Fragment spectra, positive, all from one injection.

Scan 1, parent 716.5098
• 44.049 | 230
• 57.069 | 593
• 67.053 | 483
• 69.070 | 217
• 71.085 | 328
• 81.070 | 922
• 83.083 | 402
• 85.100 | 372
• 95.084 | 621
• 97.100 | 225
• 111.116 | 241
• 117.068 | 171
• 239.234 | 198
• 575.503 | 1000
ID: Small ions: 111.116 C8H15+, 97.100 C7H13+, 81.070 C6H9+, 71.085 C5H11+, 69.070 C5H9+, 57.069 C4H9+, 44.049 C2H6N+. Eluted at 10.3 min.

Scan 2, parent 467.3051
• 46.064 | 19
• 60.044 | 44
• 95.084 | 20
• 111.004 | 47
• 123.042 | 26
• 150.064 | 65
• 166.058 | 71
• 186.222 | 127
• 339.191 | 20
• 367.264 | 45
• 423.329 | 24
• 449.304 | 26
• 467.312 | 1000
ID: Small ions: 60.044 C2H6NO+, 46.064 C2H8N+. Eluted at 10.3 min.

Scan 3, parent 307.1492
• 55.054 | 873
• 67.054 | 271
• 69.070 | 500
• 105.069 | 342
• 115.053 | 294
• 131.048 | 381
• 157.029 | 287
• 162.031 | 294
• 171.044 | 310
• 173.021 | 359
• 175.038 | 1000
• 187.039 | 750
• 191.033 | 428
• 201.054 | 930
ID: Small ions: 105.069 C8H9+, 69.070 C5H9+, 67.054 C5H7+, 55.054 C4H7+. Eluted at 10.3 min.

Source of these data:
Sample origin: Penicillium atrosanguineum
MS platform: 6545 Q-TOF LC/MS
Preparation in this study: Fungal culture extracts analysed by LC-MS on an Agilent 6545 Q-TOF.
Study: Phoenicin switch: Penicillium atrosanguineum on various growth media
